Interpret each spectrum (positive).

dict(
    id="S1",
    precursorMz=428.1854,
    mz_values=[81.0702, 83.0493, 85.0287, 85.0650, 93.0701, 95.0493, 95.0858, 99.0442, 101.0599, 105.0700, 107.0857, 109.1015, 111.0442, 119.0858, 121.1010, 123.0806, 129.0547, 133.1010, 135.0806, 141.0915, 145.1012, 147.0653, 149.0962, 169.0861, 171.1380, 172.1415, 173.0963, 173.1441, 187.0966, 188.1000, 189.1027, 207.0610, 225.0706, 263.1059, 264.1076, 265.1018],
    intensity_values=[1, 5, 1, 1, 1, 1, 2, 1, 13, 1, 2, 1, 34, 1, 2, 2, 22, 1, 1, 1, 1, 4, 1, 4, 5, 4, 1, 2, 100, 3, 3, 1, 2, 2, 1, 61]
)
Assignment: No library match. Candidate ion formulas, none certain: C27H26NO4+, score 0.69. Top candidate: [M+H]+ of C27H25NO4. If C27H26NO4+: peaks explained: 265.1018 C21H13+, 187.0966 C9H15O4+, 169.0861 C9H13O3+, 147.0653 C6H11O4+, 129.0547 C6H9O3+, 111.0442 C6H7O2+, 101.0599 C5H9O2+, 83.0493 C5H7O+. RT = 9.1 min

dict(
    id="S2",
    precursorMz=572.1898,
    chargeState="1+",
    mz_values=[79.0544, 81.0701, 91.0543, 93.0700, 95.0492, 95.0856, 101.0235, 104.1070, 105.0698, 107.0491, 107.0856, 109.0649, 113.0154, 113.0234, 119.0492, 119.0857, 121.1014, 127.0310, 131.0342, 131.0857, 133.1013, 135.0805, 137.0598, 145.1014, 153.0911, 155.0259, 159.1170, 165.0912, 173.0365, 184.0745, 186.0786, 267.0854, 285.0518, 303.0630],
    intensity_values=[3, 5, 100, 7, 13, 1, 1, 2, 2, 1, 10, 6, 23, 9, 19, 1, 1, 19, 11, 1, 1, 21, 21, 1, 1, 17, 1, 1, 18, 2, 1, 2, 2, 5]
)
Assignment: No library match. Candidate ion formulas, none certain: C25H35NO12P+, score 0.22. Small ions: 137.0598 C8H9O2+, 135.0805 C9H11O+, 131.0342 C5H7O4+, 113.0234 C5H5O3+, 109.0649 C7H9O+, 107.0856 C8H11+, 95.0492 C6H7O+, 93.0700 C7H9+, 91.0543 C7H7+. RT = 9.8 min

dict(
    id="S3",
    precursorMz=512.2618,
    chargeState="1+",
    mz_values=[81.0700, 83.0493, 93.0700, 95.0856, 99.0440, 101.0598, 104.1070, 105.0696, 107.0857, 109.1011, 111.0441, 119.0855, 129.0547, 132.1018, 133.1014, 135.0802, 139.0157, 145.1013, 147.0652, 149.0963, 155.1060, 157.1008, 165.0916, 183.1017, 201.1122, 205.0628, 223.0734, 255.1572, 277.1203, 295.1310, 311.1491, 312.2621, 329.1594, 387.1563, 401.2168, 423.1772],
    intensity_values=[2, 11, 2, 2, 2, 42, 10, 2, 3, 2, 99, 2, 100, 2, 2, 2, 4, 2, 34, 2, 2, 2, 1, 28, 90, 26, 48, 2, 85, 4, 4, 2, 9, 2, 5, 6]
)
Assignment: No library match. Candidate ion formulas, none certain: C22H43NO10P+, score 0.42; C27H39NNaO7+, score 0.11. Small ions: 147.0652 C6H11O4+, 129.0547 C6H9O3+, 111.0441 C6H7O2+, 104.1070 C5H14NO+, 101.0598 C5H9O2+, 83.0493 C5H7O+. RT = 9.6 min

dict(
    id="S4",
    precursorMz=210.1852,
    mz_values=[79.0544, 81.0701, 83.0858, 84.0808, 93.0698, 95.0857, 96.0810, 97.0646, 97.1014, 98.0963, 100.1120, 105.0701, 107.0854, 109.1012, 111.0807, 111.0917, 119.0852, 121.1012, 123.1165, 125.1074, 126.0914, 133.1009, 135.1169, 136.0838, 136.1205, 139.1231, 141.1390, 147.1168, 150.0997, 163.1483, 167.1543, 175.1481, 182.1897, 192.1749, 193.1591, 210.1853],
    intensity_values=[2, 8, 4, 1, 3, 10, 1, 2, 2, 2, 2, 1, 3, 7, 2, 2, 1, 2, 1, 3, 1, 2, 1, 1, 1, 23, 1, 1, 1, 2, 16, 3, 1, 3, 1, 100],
    annotation=["C6H7+", "C6H9+", "C6H11+", "C5H10N+", "C7H9+", "C7H11+", "C6H10N+", "C6H9O+", "C7H13+", "C6H12N+", "C6H14N+", "C8H9+", "C8H11+", "C8H13+", "C7H11O+", "", "", "C9H13+", "C9H15+", "", "C7H12NO+", "C10H13+", "C10H15+", "", "", "", "", "C11H15+", "", "C12H19+", "", "C13H19+", "C12H24N+", "C13H22N+", "C13H21O+", "C13H24NO+ (precursor)"]
)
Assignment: Composition C13H24NO+; not identified further. Estimated probability 1.00. RT = 9.2 min

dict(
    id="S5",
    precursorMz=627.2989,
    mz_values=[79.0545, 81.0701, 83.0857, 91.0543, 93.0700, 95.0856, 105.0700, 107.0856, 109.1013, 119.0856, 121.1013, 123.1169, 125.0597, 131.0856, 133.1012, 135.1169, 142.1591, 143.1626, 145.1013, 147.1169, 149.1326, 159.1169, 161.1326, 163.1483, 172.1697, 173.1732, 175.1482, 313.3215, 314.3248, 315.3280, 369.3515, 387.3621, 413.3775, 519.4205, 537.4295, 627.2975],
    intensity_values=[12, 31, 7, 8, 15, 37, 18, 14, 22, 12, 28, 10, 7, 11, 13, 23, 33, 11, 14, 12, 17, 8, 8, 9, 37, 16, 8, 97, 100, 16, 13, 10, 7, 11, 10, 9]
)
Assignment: Composition C29H48NaO13+; not identified further. This ion alone may not settle the call. RT = 9.1 min

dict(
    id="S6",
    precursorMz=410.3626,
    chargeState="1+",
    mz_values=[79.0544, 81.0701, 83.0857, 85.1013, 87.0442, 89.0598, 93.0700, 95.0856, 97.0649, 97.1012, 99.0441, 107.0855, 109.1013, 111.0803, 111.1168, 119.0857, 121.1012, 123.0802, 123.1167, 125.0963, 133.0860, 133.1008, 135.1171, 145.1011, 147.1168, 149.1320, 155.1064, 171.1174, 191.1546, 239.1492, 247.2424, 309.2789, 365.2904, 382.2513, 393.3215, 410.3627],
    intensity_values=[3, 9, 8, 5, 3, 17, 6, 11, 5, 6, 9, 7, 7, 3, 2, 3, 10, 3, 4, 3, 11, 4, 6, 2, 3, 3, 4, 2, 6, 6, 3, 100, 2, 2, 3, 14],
    annotation=["", "C6H9+", "C6H11+", "C6H13+", "", "", "C7H9+", "C7H11+", "C6H9O+", "C7H13+", "C5H7O2+", "C8H11+", "C8H13+", "", "", "", "C9H13+", "", "C9H15+", "", "", "", "C10H15+", "", "", "", "", "", "", "", "", "C20H37O2+", "", "", "", "C25H48NO3+ (precursor)"]
)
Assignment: Likely formula C25H48NO3 ([M]+, ion C25H48NO3+). Estimated probability 0.81. RT = 10.4 min.
Possible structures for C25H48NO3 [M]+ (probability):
  CCCCCCCCC=CCCCCCCCC(=O)OCC[N+]1(C)CCOCC1 (in silico), p=10%
  not listed, p=90%

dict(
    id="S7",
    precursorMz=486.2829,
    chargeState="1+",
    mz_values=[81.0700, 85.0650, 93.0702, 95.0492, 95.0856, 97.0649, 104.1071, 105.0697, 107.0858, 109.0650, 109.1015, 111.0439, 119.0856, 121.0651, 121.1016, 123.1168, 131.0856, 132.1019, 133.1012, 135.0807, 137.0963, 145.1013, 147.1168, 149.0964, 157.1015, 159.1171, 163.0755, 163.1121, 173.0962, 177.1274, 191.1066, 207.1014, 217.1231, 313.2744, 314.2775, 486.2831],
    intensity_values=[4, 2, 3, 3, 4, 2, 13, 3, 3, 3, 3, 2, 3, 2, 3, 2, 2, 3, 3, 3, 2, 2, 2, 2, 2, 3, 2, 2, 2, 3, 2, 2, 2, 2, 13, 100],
    annotation=["C6H9+", "C5H9O+", "C7H9+", "C6H7O+", "C7H11+", "C6H9O+", "C5H14NO+", "C8H9+", "C8H11+", "C7H9O+", "C8H13+", "C6H7O2+", "C9H11+", "C8H9O+", "C9H13+", "C9H15+", "C10H11+", "C6H14NO2+", "C10H13+", "C9H11O+", "C9H13O+", "C11H13+", "C11H15+", "C10H13O+", "C12H13+", "C12H15+", "C10H11O2+", "C11H15O+", "C12H13O+", "C12H17O+", "C12H15O2+", "C12H15O3+", "C14H17O2+", "C19H37O3+", "", "C26H41NNaO6+ (precursor)"]
)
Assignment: Likely formula C26H41NO6 ([M+Na]+, ion C26H41NNaO6+). This ion alone may not settle the call. Estimated probability 0.83. RT = 9.3 min

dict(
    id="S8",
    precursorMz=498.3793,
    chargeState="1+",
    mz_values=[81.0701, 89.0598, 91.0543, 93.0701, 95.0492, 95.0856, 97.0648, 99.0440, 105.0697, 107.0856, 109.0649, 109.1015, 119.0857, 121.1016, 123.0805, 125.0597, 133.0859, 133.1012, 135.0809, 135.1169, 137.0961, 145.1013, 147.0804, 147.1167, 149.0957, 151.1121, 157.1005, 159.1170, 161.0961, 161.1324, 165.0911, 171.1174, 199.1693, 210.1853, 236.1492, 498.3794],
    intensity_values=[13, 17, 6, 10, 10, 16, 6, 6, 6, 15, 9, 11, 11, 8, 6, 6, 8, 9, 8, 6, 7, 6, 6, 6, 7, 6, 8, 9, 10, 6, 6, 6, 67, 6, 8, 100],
    annotation=["C6H9+", "", "C7H7+", "C7H9+", "C6H7O+", "C7H11+", "C6H9O+", "C5H7O2+", "C8H9+", "C8H11+", "C7H9O+", "C8H13+", "C9H11+", "C9H13+", "C8H11O+", "C7H9O2+", "", "C10H13+", "C9H11O+", "C10H15+", "C9H13O+", "C11H13+", "C10H11O+", "C11H15+", "C10H13O+", "C10H15O+", "C12H13+", "C12H15+", "C11H13O+", "C12H17+", "C10H13O2+", "C13H15+", "C12H23O2+", "C13H24NO+", "C10H22NO5+", "C28H52NO6+ (precursor)"]
)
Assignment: Ion formula probably C28H52NO6+. Estimated probability 0.82. RT = 9.9 min

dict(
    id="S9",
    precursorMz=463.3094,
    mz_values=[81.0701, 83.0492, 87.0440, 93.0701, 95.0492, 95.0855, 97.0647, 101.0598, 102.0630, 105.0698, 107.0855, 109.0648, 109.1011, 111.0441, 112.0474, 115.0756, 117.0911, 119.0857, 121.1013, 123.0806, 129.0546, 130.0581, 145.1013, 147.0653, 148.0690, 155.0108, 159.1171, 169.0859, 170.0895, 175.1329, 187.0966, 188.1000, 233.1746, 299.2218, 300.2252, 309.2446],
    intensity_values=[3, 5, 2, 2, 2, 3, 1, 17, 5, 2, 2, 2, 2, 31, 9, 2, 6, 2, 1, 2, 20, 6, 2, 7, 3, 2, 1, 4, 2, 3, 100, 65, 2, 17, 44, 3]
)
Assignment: Likely formula C23H40O8 ([M+NH4]+, ion C23H44NO8+). What was isolated is the M+1 isotope of that ion. Estimated probability 0.80. RT = 10.4 min

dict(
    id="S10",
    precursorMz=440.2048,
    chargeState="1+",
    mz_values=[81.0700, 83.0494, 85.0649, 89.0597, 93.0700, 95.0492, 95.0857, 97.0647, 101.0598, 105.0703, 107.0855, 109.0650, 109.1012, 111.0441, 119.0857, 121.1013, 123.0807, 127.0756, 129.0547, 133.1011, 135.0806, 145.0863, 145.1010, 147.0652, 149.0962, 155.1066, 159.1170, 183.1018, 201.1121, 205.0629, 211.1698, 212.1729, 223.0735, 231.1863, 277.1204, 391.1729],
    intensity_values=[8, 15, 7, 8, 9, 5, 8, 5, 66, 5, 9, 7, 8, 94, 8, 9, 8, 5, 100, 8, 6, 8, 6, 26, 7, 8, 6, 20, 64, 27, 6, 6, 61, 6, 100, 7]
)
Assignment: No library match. Candidate ion formulas, none certain: C18H35NO9P+, score 0.21; C23H31NNaO6+, score 0.09. Small ions: 159.1170 C12H15+, 155.1066 C9H15O2+, 149.0962 C10H13O+, 147.0652 C6H11O4+, 145.1010 C11H13+, 145.0863 C7H13O3+, 135.0806 C9H11O+, 133.1011 C10H13+, 129.0547 C6H9O3+, 123.0807 C8H11O+, 121.1013 C9H13+, 119.0857 C9H11+, 111.0441 C6H7O2+, 109.1012 C8H13+, 109.0650 C7H9O+, 107.0855 C8H11+, 101.0598 C5H9O2+, 97.0647 C6H9O+, 95.0857 C7H11+, 95.0492 C6H7O+, 93.0700 C7H9+, 89.0597 C4H9O2+, 85.0649 C5H9O+, 83.0494 C5H7O+, 81.0700 C6H9+. RT = 9.3 min

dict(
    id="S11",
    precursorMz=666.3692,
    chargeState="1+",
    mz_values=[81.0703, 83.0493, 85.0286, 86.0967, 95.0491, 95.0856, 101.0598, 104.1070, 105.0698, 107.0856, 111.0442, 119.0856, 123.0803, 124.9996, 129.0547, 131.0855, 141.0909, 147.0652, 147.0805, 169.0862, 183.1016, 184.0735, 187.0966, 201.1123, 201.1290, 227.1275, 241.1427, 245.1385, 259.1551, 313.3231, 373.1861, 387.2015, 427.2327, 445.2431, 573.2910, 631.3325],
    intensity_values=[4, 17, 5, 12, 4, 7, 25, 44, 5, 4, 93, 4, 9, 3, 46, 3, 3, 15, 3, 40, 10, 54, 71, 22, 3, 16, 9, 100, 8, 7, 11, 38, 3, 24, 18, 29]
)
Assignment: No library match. Candidate ion formulas, none certain: C31H56NO14+, score 0.81. If C31H56NO14+: main product ions: 631.3325 C31H51O13+, 573.2910 C28H45O12+, 445.2431 C22H37O9+, 387.2015 C19H31O8+, 373.1861 C18H29O8+, 259.1551 C13H23O5+, 245.1385 C12H21O5+, 241.1427 C13H21O4+, 227.1275 C12H19O4+, 201.1123 C10H17O4+, 187.0966 C9H15O4+, 183.1016 C10H15O3+, 169.0862 C9H13O3+, 147.0652 C6H11O4+, 129.0547 C6H9O3+, 123.0803 C8H11O+, 119.0856 C9H11+, 111.0442 C6H7O2+, 107.0856 C8H11+, 105.0698 C8H9+, 101.0598 C5H9O2+, 95.0856 C7H11+, 95.0491 C6H7O+, 85.0286 C4H5O2+, 83.0493 C5H7O+. Mass differences fit H2O + NH3 to 631.3325. RT = 9.1 min

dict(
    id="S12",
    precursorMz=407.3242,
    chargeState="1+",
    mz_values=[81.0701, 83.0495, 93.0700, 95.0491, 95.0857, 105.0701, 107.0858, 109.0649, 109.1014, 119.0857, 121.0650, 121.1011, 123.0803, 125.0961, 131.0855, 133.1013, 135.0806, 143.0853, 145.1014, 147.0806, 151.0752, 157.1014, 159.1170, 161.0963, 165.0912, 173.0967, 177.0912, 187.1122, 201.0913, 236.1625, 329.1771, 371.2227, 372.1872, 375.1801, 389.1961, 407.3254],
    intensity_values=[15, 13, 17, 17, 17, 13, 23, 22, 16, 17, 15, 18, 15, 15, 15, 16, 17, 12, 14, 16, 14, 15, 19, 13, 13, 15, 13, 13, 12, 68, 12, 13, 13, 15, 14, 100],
    annotation=["C6H9+", "C5H7O+", "C7H9+", "C6H7O+", "C7H11+", "C8H9+", "C8H11+", "C7H9O+", "C8H13+", "C9H11+", "C8H9O+", "C9H13+", "C8H11O+", "C8H13O+", "C10H11+", "C10H13+", "C9H11O+", "C11H11+", "C11H13+", "C10H11O+", "C9H11O2+", "C12H13+", "C12H15+", "C11H13O+", "C10H13O2+", "C12H13O+", "C11H13O2+", "C13H15O+", "", "C12H23NNaO2+", "", "", "", "", "", "C22H44N2NaO3+ (precursor)"]
)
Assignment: Likely formula C22H44N2O3 ([M+Na]+, ion C22H44N2NaO3+). This ion alone may not settle the call. Estimated probability 0.87. RT = 9.0 min

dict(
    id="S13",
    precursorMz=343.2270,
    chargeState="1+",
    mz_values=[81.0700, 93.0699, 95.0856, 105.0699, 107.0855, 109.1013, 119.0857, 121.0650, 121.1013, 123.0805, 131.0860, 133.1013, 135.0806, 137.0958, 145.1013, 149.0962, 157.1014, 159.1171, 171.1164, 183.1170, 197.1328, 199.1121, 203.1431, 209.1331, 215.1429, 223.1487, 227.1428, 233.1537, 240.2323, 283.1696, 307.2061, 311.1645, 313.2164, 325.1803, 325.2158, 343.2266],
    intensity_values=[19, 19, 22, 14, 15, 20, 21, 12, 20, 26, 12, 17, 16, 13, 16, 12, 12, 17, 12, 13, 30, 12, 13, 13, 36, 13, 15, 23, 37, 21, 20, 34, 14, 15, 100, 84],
    annotation=["C6H9+ (*C(C)CC#CC)", "C7H9+", "C7H11+", "C8H9+", "C8H11+", "C8H13+", "C9H11+", "C8H9O+", "C9H13+", "C8H11O+", "C10H11+", "C10H13+", "C9H11O+", "C9H13O+ (*C=CC(O)C(C)CC#CC)", "C11H13+", "C10H13O+", "C12H13+", "C12H15+", "C13H15+", "C14H15+", "C15H17+", "C14H15O+", "C14H19O+", "C16H17+", "C15H19O+", "C17H19+", "C16H19O+", "C15H21O2+", "", "C19H23O2+", "C22H27O+", "", "C21H29O2+", "", "C22H29O2+", "C22H31O3+ (precursor)"]
)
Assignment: Likely Iloprost, CC#CCC(C)C(O)C=CC1C(O)CC2CC(=CCCCC(=O)O)CC21 (C22H32O4, [M+H-H2O]+). Estimated probability 0.78. RT = 10.1 min.
Possible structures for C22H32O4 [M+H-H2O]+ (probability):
  Iloprost, CC#CCC(C)C(O)C=CC1C(O)CC2CC(=CCCCC(=O)O)CC21, p=78%
  not listed, p=22%

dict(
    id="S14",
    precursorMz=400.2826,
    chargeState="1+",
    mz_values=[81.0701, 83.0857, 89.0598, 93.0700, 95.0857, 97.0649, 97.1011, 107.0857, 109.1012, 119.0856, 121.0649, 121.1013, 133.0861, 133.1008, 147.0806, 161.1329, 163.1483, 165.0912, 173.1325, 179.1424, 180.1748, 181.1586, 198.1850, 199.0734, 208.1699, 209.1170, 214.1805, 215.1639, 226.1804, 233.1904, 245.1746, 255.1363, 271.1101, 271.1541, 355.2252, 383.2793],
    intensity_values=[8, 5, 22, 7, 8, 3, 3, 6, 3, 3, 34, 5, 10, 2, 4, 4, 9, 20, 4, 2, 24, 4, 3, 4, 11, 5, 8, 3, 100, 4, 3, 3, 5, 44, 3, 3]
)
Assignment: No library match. No confident formula. Small ions: 165.0912 C10H13O2+, 163.1483 C12H19+, 133.0861 C6H13O3+, 121.1013 C9H13+, 121.0649 C8H9O+, 107.0857 C8H11+, 95.0857 C7H11+, 93.0700 C7H9+, 89.0598 C4H9O2+, 81.0701 C6H9+. RT = 10.3 min

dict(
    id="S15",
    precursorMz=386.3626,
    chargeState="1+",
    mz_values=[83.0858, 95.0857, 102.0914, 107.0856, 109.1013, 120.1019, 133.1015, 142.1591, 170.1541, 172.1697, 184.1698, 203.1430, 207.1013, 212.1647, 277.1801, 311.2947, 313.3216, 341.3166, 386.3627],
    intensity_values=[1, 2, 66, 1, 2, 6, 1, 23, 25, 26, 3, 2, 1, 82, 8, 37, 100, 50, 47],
    annotation=["", "", "C5H12NO+", "", "", "C5H14NO2+", "", "C9H20N+", "C10H20NO+", "C10H22NO+", "", "", "", "C12H22NO2+", "", "C20H39O2+", "", "", "C23H48NO3+ (precursor)"]
)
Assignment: Composition C23H48NO3+; not identified further. Estimated probability 0.97. RT = 10.5 min.
Possible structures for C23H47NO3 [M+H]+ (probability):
  2-[2-hydroxyethyl(methyl)amino]ethyl octadecanoate, CCCCCCCCCCCCCCCCCC(=O)OCCN(C)CCO, p=11%
  not listed, p=89%

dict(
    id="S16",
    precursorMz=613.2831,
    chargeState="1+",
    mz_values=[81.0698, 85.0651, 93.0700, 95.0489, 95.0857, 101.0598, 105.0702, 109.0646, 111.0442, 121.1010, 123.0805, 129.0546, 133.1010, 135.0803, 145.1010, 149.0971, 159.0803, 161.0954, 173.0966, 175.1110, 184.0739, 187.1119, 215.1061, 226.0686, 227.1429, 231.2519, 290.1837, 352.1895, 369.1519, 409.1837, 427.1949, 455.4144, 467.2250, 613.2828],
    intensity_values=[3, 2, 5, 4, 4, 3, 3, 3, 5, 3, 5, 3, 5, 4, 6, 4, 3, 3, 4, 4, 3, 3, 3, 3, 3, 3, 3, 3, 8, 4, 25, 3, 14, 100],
    annotation=["C6H9+", "C5H9O+", "C7H9+", "C6H7O+", "C7H11+", "C5H9O2+", "C8H9+", "C7H9O+", "C6H7O2+", "C9H13+", "C8H11O+", "C6H9O3+", "C10H13+", "C9H11O+", "C11H13+", "C10H13O+", "C11H11O+", "C11H13O+", "C12H13O+", "C12H15O+", "C9H12O4+•", "C13H15O+", "C14H15O2+", "", "C16H19O+", "", "", "", "C16H26NaO8+", "C19H30NaO8+", "C19H32NaO9+", "", "C22H36NaO9+", "C28H46NaO13+ (precursor)"]
)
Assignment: Likely formula C28H46O13 ([M+Na]+, ion C28H46NaO13+). This ion alone may not settle the call. Estimated probability 0.90. RT = 8.8 min

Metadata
Source given for the study: Ocean Environmental Samples
Instrument: Q Exactive
Method: Q Exactive LC-MS
Project: 220420 PlumesBlooms EnvMetabOrbi
MassIVE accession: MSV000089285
